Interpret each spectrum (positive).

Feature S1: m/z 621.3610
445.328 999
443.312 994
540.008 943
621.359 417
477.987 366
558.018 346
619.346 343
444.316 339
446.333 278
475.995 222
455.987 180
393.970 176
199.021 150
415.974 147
Best ion formula, uncertain: C32H54NaO10+. This ion alone may not settle the call. Retention time: 5.0 min.

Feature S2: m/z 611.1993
303.086 999 C16H15O6+
304.089 209
177.055 191 C10H9O3+
153.020 173
171.030 139
195.027 83
263.051 76
179.031 54
151.078 49
301.070 45 C16H13O6+
219.016 41
345.094 38
184.073 33
245.044 33
Tentatively Hesperidin, COc1ccc(C2CC(=O)c3c(O)cc(OC4OC(COC5OC(C)C(O)C(O)C5O)C(O)C(O)C4O)cc3O2)cc1O or a related isomer (C28H34O15, [M+H]+). Class: Flavonoids. Retention time: 3.5 min.
Structure candidates for C28H34O15 [M+H]+, most likely first: Hesperidin, COc1ccc(C2CC(=O)c3c(O)cc(OC4OC(COC5OC(C)C(O)C(O)C5O)C(O)C(O)C4O)cc3O2)cc1O 0.50; Neohesperidin, COc1ccc(C2CC(=O)c3c(O)cc(OC4OC(CO)C(O)C(O)C4OC4OC(C)C(O)C(O)C4O)cc3O2)cc1O 0.15; none of these 0.35

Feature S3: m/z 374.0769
374.077 999 precursor
224.041 519 C13H8N2S+•
257.020 460 C13H9N2S2+
225.044 87
258.027 49
251.065 27 C15H11N2S+
259.025 27
226.037 26
Likely formula C21H15N3S2 ([M+H]+, ion C21H16N3S2+). Retention time: 7.0 min.

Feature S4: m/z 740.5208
184.074 999
164.008 172 C2H8NNaO4P+
185.077 147
577.515 105 C35H70NaO4+
603.533 99 C37H72NaO4+
146.984 79 C4H4O4P+
186.080 62
599.484 60
120.965 57
740.531 56
601.517 37
600.499 32
697.487 31
578.518 30
Best ion formula, uncertain: C39H76NNaO8P+. This ion alone may not settle the call. Retention time: 8.2 min.

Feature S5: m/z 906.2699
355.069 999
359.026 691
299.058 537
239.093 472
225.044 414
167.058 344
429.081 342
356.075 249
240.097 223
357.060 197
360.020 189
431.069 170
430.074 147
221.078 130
Likely siloxane background ion. Retention time: 13.2 min.

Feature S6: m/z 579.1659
301.070 999 C16H13O6+
302.073 381
516.241 140
301.139 133
226.018 103
298.182 81
303.057 59 C8H15O12+
209.083 57
403.264 56
292.077 53
Best ion formula, uncertain: C27H31O14+. This scan alone may not settle the call. Retention time: 2.5 min.
Structure candidates for C27H30O14 [M+H]+, most likely first: COc1cc(O)c2c(=O)c(OC3OCC(O)C(O)C3OC3OC(C)C(O)C(O)C3O)c(-c3ccc(O)cc3)oc2c1 0.09; COc1cc(O)c2c(=O)c(OC3OC(CO)C(O)C3OC3OC(C)C(O)C(O)C3O)c(-c3ccc(O)cc3)oc2c1 0.06; COc1cc(-c2cc(=O)c3c(O)cc(OC4OC(C)C(O)C(O)C4OC4OCC(O)C(O)C4O)cc3o2)ccc1O 0.05; none of these 0.80

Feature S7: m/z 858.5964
146.982 999 C2H5NaO4P+
675.532 510
184.074 433
858.601 394 precursor
799.522 223 C45H77NaO8P+
653.530 221
676.534 214
800.517 183 C44H76NNaO8P+
675.444 117
677.528 80
283.996 80
676.448 80
164.993 66 C2H7NaO5P+
515.249 63
Likely formula C48H86NO8P ([M+Na]+, ion C48H86NNaO8P+). Class: Glycerophospholipids. Retention time: 8.7 min.

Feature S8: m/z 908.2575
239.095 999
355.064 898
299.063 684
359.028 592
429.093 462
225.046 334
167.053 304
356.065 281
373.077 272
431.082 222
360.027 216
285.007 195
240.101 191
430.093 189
Likely siloxane background ion. Retention time: 12.9 min.

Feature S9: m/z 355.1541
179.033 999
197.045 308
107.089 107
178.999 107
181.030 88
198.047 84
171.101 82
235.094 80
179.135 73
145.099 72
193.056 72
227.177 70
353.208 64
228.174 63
Ion formula C21H23O5+; adduct and structure open. Retention time: 4.7 min.

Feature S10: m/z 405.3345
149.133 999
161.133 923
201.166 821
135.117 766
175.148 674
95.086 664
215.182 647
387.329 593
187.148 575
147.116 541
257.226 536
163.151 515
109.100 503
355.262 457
Best ion formula, uncertain: C26H45O3+. Retention time: 5.5 min.

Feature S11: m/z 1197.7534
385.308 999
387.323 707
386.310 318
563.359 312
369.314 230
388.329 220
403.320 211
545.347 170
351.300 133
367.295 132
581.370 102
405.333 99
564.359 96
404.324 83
Best ion formula, uncertain: C64H109O20+. This ion alone may not settle the call. Retention time: 5.0 min.

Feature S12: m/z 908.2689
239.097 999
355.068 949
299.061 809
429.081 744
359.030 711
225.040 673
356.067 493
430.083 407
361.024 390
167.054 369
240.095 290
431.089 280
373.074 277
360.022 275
Likely siloxane background ion. Retention time: 12.7 min.

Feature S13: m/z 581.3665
387.324 999 C26H43O2+
369.316 870 C26H41O+
141.018 838 C6H5O4+
351.305 748 C26H39+
201.165 617
215.179 539 C16H23+
189.165 492
255.209 417
161.134 396
175.148 377 C13H19+
163.149 353
203.178 322 C15H23+
187.148 311 C14H19+
388.324 305
Best ion formula, uncertain: C32H53O9+. This ion alone may not settle the call. Retention time: 5.0 min.

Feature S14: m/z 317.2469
281.226 999 C21H29+
161.133 940 C12H17+
173.134 881
147.118 772 C11H15+
175.148 772 C13H19+
257.227 651 C19H29+
137.096 637 C9H13O+
171.119 619
135.118 617 C10H15+
189.163 588 C14H21+
145.101 583 C11H13+
159.117 510 C12H15+
283.240 510
107.086 496 C8H11+
Likely formula C21H32O2 ([M+H]+, ion C21H33O2+). Class: Steroids and steroid derivatives. Retention time: 6.0 min.
Structure candidates for C21H32O2 [M+H]+, most likely first: 5beta-pregnan-3,20-dione, CC(=O)C1CCC2C3CCC4CC(=O)CCC4(C)C3CCC12C 0.21; CC1OCC23CCC4C(CC=C5CC(O)CCC54C)C2CCC13 0.04; CC(=O)C1CCC2C3CC=C4CC(O)CC(C)C4C3CCC12C 0.03; CC(=O)C1CCC2(C)C(CCC3C4CCC(=O)C4(C)CCC32)C1 0.03; none of these 0.69

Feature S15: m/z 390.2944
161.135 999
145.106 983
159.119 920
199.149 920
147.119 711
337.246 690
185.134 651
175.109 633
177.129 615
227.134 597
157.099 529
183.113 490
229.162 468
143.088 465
No confident match or formula. Retention time: 4.0 min.

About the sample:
Source given for the study: animalia
Acquired on: maXis
Preparation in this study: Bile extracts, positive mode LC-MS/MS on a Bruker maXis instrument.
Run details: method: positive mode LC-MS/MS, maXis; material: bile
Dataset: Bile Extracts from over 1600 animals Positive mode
